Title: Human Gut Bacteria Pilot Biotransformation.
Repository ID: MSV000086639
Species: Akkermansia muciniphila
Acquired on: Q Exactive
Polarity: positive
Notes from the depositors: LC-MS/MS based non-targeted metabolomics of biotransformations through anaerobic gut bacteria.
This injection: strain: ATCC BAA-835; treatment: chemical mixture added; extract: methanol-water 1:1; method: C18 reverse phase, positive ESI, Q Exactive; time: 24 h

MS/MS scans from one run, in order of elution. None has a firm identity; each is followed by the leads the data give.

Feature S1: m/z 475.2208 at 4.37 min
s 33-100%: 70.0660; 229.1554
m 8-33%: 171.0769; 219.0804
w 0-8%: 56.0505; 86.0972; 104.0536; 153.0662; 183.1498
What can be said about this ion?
Tentative composition C23H31N4O7+. This ion alone may not settle the call. (p = 0.76).
Annotated peaks: 229.1554: C11H21N2O3+; 219.0804: C16H11O+; 183.1498: C10H19N2O+; 171.0769: C7H11N2O3+; 86.0972: C5H12N+; 70.0660: C4H8N+; 56.0505: C3H6N+

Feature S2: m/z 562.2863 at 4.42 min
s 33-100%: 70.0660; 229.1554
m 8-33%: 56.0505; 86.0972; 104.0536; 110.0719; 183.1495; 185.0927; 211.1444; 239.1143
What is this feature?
Low-mass fragments fit 110.0719 C5H8N3+, 86.0972 C5H12N+. No confident formula. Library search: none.

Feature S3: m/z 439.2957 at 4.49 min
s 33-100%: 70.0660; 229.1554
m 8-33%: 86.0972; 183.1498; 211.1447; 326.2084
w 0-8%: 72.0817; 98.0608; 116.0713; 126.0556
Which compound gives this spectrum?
Low-mass fragments fit 126.0556 C6H8NO2+, 98.0608 C5H8NO+, 86.0972 C5H12N+. No confident formula. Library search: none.

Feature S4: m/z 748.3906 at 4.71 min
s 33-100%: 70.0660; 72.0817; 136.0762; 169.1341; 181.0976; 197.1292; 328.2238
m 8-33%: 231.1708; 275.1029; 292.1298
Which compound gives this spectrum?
[M+H]+ of C35H53N7O11; a weak lead is CC(C)CC(NC(=O)C(NC(=O)C1CCCN1C(=O)C(CCC(=O)O)NC(=O)C(CCC(N)=O)NC(=O)C(N)Cc1ccc(O)cc1)C(C)C)C(=O)O or something close to it. Likely class: Carboxylic acids and derivatives. (p = 0.54).
Annotated peaks: 328.2238: C16H30N3O4+; 292.1298: C14H18N3O4+; 275.1029: C14H15N2O4+; 231.1708: C11H23N2O3+; 197.1292: C10H17N2O2+; 181.0976: C9H13N2O2+; 169.1341: C9H17N2O+; 136.0762: C8H10NO+; 72.0817: C4H10N+; 70.0660: C4H8N+
Candidates for C35H53N7O11 [M+H]+, with the chance of each: CC(C)CC(NC(=O)C(NC(=O)C1CCCN1C(=O)C(CCC(=O)O)NC(=O)C(CCC(N)=O)NC(=O)C(N)Cc1ccc(O)cc1)C(C)C)C(=O)O: 0.54; other: 0.46

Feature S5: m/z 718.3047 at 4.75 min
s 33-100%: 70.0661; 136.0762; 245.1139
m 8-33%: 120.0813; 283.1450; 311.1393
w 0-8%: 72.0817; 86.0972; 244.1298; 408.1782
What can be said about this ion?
Low-mass fragments fit 136.0762 C8H10NO+, 120.0813 C8H10N+, 86.0972 C5H12N+. No confident formula. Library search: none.

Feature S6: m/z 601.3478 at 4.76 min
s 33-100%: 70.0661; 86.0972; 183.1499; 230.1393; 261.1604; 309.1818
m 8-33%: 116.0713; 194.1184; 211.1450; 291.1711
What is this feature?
Low-mass fragments fit 116.0713 C5H10NO2+, 86.0972 C5H12N+. No confident formula. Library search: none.

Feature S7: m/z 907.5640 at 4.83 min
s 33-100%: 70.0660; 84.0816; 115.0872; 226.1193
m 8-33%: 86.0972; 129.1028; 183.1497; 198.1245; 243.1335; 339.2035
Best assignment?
Low-mass fragments fit 129.1028 C6H13N2O+, 115.0872 C5H11N2O+, 86.0972 C5H12N+, 84.0816 C5H10N+. No confident formula. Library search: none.

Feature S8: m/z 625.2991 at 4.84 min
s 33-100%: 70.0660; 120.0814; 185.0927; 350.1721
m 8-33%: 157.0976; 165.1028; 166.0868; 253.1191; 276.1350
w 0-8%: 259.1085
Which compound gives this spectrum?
[M+H]+ of C31H40N6O8; a weak lead is NC(=O)CCC(NC(=O)C(N)Cc1ccccc1)C(=O)N1CCCC1C(=O)NC(CO)C(=O)NC(Cc1ccccc1)C(=O)O or something close to it. Likely class: Carboxylic acids and derivatives. (p = 0.62).
Annotated peaks: 350.1721: C17H24N3O5+; 276.1350: C14H18N3O3+; 259.1085: C14H15N2O3+; 253.1191: C12H17N2O4+; 185.0927: C8H13N2O3+; 166.0868: C9H12NO2+; 165.1028: C9H13N2O+; 157.0976: C7H13N2O2+; 120.0814: C8H10N+; 70.0660: C4H8N+
Candidates for C31H40N6O8 [M+H]+, with the chance of each: NC(=O)CCC(NC(=O)C(N)Cc1ccccc1)C(=O)N1CCCC1C(=O)NC(CO)C(=O)NC(Cc1ccccc1)C(=O)O: 0.62; other: 0.38

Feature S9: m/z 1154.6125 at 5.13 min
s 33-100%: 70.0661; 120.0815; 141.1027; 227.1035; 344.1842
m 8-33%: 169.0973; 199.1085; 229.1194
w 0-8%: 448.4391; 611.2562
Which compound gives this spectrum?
Low-mass fragments fit 141.1027 C7H13N2O+, 120.0815 C8H10N+. No confident formula. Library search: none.

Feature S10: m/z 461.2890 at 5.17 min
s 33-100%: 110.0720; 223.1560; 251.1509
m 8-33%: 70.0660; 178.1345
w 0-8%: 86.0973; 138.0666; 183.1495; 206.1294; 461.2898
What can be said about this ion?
Low-mass fragments fit 138.0666 C6H8N3O+, 110.0720 C5H8N3+. No confident formula. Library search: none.

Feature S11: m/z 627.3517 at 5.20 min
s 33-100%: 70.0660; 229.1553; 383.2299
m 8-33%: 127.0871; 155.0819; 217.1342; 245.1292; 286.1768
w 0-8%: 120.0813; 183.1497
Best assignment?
Likely Isoleucine, L-prolyl-phenylalanyl-prolylglycyl-prolyl-, CCC(C)C(NC(=O)C1CCCN1C(=O)CNC(=O)C1CCCN1C(=O)C(Cc1ccccc1)NC(=O)C1CCCN1)C(=O)O or a close isomer (C32H46N6O7, [M+H]+). Likely class: Polypeptides. (p = 0.74).
Annotated peaks: 383.2299: C18H31N4O5+; 286.1768: C13H24N3O4+; 245.1292: C14H17N2O2+; 229.1553: C11H21N2O3+; 217.1342: C13H17N2O+; 183.1497: C10H19N2O+; 155.0819: C7H11N2O2+; 127.0871: C6H11N2O+; 120.0813: C8H10N+; 70.0660: C4H8N+
Candidates for C32H46N6O7 [M+H]+, with the chance of each: Isoleucine, L-prolyl-phenylalanyl-prolylglycyl-prolyl-, CCC(C)C(NC(=O)C1CCCN1C(=O)CNC(=O)C1CCCN1C(=O)C(Cc1ccccc1)NC(=O)C1CCCN1)C(=O)O: 0.74; other: 0.26

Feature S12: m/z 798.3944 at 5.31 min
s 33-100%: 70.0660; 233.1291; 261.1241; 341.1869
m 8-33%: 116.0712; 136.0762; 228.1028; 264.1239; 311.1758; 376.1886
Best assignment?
Tentative composition C40H56N5O12+. Likely class: Carboxylic acids and derivatives. (p = 0.78).
Annotated peaks: 376.1886: C19H26N3O5+; 341.1869: C20H25N2O3+; 311.1758: C19H23N2O2+; 264.1239: C14H18NO4+; 261.1241: C14H17N2O3+; 233.1291: C13H17N2O2+; 228.1028: C14H14NO2+; 136.0762: C8H10NO+; 116.0712: C5H10NO2+; 70.0660: C4H8N+

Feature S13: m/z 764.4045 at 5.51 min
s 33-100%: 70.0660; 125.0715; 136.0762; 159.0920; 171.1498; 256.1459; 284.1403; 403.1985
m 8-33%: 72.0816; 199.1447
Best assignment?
Low-mass fragments fit 171.1498 C9H19N2O+, 159.0920 C10H11N2+, 136.0762 C8H10NO+, 125.0715 C6H9N2O+. No confident formula. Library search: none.

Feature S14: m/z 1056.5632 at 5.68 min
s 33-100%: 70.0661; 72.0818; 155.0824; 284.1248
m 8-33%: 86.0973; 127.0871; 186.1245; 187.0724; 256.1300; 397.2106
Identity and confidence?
Tentative composition C46H78N11O17+. (p = 0.60).
Annotated peaks: 284.1248: C12H18N3O5+; 256.1300: C11H18N3O4+; 186.1245: C8H16N3O2+; 155.0824: C7H11N2O2+; 127.0871: C6H11N2O+; 86.0973: C5H12N+; 72.0818: C4H10N+; 70.0661: C4H8N+

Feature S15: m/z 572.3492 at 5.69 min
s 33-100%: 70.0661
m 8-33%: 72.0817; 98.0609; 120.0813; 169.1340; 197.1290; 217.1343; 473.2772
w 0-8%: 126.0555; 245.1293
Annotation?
[M+H]+ of C30H45N5O6; a weak lead is CC(C)CC(NC(=O)C(Cc1ccccc1)NC(=O)C1CCCN1C(=O)C1CCCN1C(=O)C(N)C(C)C)C(=O)O or something close to it. Likely class: Polypeptides. (p = 0.60).
Annotated peaks: 473.2772: C25H37N4O5+ (loss of C5H9NO); 245.1293: C14H17N2O2+; 217.1343: C13H17N2O+; 197.1290: C10H17N2O2+; 169.1340: C9H17N2O+; 126.0555: C6H8NO2+; 120.0813: C8H10N+; 98.0609: C5H8NO+; 72.0817: C4H10N+; 70.0661: C4H8N+
Candidates for C30H45N5O6 [M+H]+, with the chance of each: CC(C)CC(NC(=O)C(Cc1ccccc1)NC(=O)C1CCCN1C(=O)C1CCCN1C(=O)C(N)C(C)C)C(=O)O: 0.60; other: 0.40

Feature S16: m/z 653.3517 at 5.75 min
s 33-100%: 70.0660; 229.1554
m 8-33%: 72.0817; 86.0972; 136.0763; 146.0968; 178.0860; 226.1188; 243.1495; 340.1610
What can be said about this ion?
Low-mass fragments fit 146.0968 C10H12N+, 136.0763 C8H10NO+, 86.0972 C5H12N+. No confident formula. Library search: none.

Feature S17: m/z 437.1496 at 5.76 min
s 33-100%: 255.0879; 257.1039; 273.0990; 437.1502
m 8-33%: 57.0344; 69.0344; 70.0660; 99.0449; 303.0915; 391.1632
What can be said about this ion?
Low-mass fragments fit 99.0449 C5H7O2+. No confident formula. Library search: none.

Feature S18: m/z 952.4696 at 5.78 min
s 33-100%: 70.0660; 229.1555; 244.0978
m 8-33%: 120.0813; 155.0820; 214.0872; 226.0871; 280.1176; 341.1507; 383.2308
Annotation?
Likely formula C47H65N7O14 ([M+H]+, ion C47H66N7O14+). (p = 0.70).
Annotated peaks: 383.2308: C18H31N4O5+; 341.1507: C19H21N2O4+; 280.1176: C12H16N4O4+•; 244.0978: C14H14NO3+; 229.1555: C11H21N2O3+; 226.0871: C14H12NO2+; 214.0872: C13H12NO2+; 155.0820: C7H11N2O2+; 120.0813: C8H10N+; 70.0660: C4H8N+

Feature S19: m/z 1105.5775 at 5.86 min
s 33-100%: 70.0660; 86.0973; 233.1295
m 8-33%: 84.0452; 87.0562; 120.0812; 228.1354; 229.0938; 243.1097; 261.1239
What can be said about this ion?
Low-mass fragments fit 120.0812 C8H10N+, 87.0562 C3H7N2O+, 86.0973 C5H12N+, 84.0452 C4H6NO+. No confident formula. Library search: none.

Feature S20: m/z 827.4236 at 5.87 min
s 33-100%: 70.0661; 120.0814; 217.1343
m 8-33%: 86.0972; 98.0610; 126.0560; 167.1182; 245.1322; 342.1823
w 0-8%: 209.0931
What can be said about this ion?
Low-mass fragments fit 167.1182 C9H15N2O+, 126.0560 C6H8NO2+, 120.0814 C8H10N+, 86.0972 C5H12N+. No confident formula. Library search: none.

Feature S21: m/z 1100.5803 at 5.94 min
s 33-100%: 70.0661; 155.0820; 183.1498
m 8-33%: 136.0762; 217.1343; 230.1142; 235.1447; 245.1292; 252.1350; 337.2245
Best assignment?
[M+H]+ of C55H77N11O13; a weak lead is CCC(C)C(NC(=O)C1CCCN1C(=O)CNC(=O)C1CCCN1C(=O)C(Cc1ccccc1)NC(=O)C1CCCN1C(=O)C(Cc1ccc(O)cc1)NC(=O)C(N)C(C)C)C(=O)N1CCCC1C(=O)NC(CC(N)=O)C(=O)O or something close to it. Likely class: Carboxylic acids and derivatives. (p = 0.56).
Annotated peaks: 337.2245: C17H29N4O3+; 252.1350: C12H18N3O3+; 245.1292: C14H17N2O2+; 235.1447: C13H19N2O2+; 230.1142: C9H16N3O4+; 217.1343: C13H17N2O+; 183.1498: C10H19N2O+; 155.0820: C7H11N2O2+; 136.0762: C8H10NO+; 70.0661: C4H8N+
Candidates for C55H77N11O13 [M+H]+, with the chance of each: CCC(C)C(NC(=O)C1CCCN1C(=O)CNC(=O)C1CCCN1C(=O)C(Cc1ccccc1)NC(=O)C1CCCN1C(=O)C(Cc1ccc(O)cc1)NC(=O)C(N)C(C)C)C(=O)N1CCCC1C(=O)NC(CC(N)=O)C(=O)O: 0.56; other: 0.44

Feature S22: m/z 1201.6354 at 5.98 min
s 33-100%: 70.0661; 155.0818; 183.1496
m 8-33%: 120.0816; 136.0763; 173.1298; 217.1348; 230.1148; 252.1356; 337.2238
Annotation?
[M+H]+ of C59H84N12O15; a weak lead is CCC(C)C(NC(=O)C1CCCN1C(=O)CNC(=O)C1CCCN1C(=O)C(Cc1ccccc1)NC(=O)C1CCCN1C(=O)C(N)Cc1ccc(O)cc1)C(=O)N1CCCC1C(=O)NC(CC(N)=O)C(=O)NC(CO)C(=O)NC(CC(C)C)C(=O)O or something close to it. (p = 0.52).
Annotated peaks: 252.1356: C12H18N3O3+; 217.1348: C13H17N2O+; 183.1496: C10H19N2O+; 173.1298: C8H17N2O2+; 155.0818: C7H11N2O2+; 136.0763: C8H10NO+; 120.0816: C8H10N+; 70.0661: C4H8N+

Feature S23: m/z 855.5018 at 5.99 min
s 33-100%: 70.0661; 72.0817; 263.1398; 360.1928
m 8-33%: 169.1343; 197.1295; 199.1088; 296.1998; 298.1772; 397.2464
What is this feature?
[M+H]+ of C43H66N8O10; a weak lead is CC(C)C(NC(=O)C(NC(=O)C1CCCN1C(=O)C(N)C(C)O)C(C)C)C(=O)NC(C(=O)N1CCCC1C(=O)N1CCCC1C(=O)NC(Cc1ccccc1)C(=O)O)C(C)C or something close to it. Likely class: Polypeptides. (p = 0.51).
Annotated peaks: 360.1928: C19H26N3O4+; 298.1772: C14H24N3O4+; 263.1398: C14H19N2O3+; 199.1088: C9H15N2O3+; 197.1295: C10H17N2O2+; 169.1343: C9H17N2O+; 72.0817: C4H10N+; 70.0661: C4H8N+
Candidates for C43H66N8O10 [M+H]+, with the chance of each: CC(C)C(NC(=O)C(NC(=O)C1CCCN1C(=O)C(N)C(C)O)C(C)C)C(=O)NC(C(=O)N1CCCC1C(=O)N1CCCC1C(=O)NC(Cc1ccccc1)C(=O)O)C(C)C: 0.51; other: 0.49

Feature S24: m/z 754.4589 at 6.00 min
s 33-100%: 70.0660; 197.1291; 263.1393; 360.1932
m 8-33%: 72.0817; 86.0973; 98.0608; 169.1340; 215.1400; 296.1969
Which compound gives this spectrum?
Low-mass fragments fit 169.1340 C9H17N2O+, 98.0608 C5H8NO+, 86.0973 C5H12N+. No confident formula. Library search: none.

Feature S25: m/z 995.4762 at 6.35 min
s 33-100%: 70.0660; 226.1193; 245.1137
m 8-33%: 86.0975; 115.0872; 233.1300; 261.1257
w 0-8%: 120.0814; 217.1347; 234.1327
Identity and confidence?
Tentative composition C47H65N10O14+. The selected precursor is its M+2 isotope peak. (p = 0.56)

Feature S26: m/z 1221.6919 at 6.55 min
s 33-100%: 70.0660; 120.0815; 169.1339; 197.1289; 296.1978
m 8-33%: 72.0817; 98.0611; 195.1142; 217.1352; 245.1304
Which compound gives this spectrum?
Low-mass fragments fit 169.1339 C9H17N2O+, 120.0815 C8H10N+. No confident formula. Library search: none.

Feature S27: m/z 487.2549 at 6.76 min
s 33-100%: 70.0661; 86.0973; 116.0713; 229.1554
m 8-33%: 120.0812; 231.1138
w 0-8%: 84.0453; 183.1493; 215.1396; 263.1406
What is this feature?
Tentative composition C25H35N4O6+. (p = 0.66).
Annotated peaks: 263.1406: C14H19N2O3+; 231.1138: C13H15N2O2+; 229.1554: C11H21N2O3+; 120.0812: C8H10N+; 116.0713: C5H10NO2+; 86.0973: C5H12N+; 70.0661: C4H8N+
Candidates for C25H34N4O6 [M+H]+, with the chance of each: CC(C)CC(NC(=O)C(Cc1ccccc1)NC(=O)C1CCC(=O)N1)C(=O)N1CCCC1C(=O)O (in silico): 0.14; other: 0.86

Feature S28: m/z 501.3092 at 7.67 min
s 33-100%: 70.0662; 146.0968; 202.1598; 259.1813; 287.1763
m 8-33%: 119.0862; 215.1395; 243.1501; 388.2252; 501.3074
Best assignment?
Low-mass fragments fit 146.0968 C10H12N+, 119.0862 C9H11+. Tentative formulas, best first: C27H41N4O5+ 0.14. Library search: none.

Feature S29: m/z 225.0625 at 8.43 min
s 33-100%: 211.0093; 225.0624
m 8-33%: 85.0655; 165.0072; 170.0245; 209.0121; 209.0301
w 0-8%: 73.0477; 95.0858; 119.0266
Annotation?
Low-mass fragments fit 85.0655 C5H9O+. No confident formula. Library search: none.

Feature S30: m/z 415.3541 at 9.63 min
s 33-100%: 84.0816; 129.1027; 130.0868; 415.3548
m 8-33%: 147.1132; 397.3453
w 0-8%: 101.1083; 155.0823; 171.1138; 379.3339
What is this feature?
[M+H]+ of C23H46N2O4; a weak lead is CCCCCCCCCCCCCCC(O)CC(=O)NC(CCCCN)C(=O)O or something close to it. Likely class: Carboxylic acids and derivatives. (p = 0.55).
Annotated peaks: 415.3548: precursor; 397.3453: C23H45N2O3+ (loss of H2O); 379.3339: C23H43N2O2+ (loss of 2 H2O); 155.0823: C7H11N2O2+; 147.1132: C6H15N2O2+; 130.0868: C6H12NO2+; 129.1027: C6H13N2O+; 84.0816: C5H10N+
Candidates for C23H46N2O4 [M+H]+, with the chance of each: CCCCCCCCCCCCCCC(O)CC(=O)NC(CCCCN)C(=O)O: 0.55; other: 0.45

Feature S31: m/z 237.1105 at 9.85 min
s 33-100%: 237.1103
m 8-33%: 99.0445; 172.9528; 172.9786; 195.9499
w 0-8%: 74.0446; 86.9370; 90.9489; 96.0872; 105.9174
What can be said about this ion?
Reads as inorganic or metal-containing ion. This scan alone may not settle the call. (p = 0.78)

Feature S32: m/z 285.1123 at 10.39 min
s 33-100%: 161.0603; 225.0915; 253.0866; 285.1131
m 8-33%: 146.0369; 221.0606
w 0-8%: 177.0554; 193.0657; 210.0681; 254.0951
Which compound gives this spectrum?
Tentatively guaiacyl chalcone, COc1cc(C=CC(O)c2ccc(O)c(OC)c2)ccc1O (C17H18O5, [M+H-H2O]+). (p = 0.54).
Annotated peaks: 285.1131: precursor; 253.0866: C16H13O3+ (loss of CH4O); 225.0915: C15H13O2+ (loss of C2H4O2); 221.0606: C15H9O2+ (loss of C2H8O2); 193.0657: C14H9O+ (loss of C3H8O3); 177.0554: C10H9O3+; 161.0603: C10H9O2+
Candidates, with the chance of each: guaiacyl chalcone, COc1cc(C=CC(O)c2ccc(O)c(OC)c2)ccc1O as [M+H-H2O]+: 0.54; COc1cc(C=C=Cc2ccc(O)c(OC)c2)ccc1O as [M+H]+: 0.04; other: 0.42

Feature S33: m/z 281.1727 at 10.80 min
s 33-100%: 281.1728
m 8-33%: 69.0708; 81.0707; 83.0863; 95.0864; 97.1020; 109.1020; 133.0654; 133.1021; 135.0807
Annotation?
Tentative composition C14H26NaO4+. (p = 0.76).
Annotated peaks: 281.1728: precursor; 135.0807: C9H11O+; 133.1021: C10H13+; 133.0654: C9H9O+; 109.1020: C8H13+; 97.1020: C7H13+; 95.0864: C7H11+; 83.0863: C6H11+; 81.0707: C6H9+; 69.0708: C5H9+

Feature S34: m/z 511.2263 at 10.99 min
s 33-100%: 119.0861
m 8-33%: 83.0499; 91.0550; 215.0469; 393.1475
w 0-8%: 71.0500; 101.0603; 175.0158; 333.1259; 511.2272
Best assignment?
Tentative composition C29H36O6P+. (p = 0.78).
Annotated peaks: 511.2272: precursor; 393.1475: C20H26O6P+; 215.0469: C9H12O4P+; 175.0158: C6H8O4P+; 119.0861: C9H11+; 91.0550: C7H7+; 83.0499: C5H7O+; 71.0500: C4H7O+
Candidates for C29H35O6P [M+H]+, with the chance of each: CC(C)(c1ccccc1)c1ccc(OP2(=O)OCC(CO)(CO)CO2)c(C(C)(C)c2ccccc2)c1 (in silico): 0.10; other: 0.90
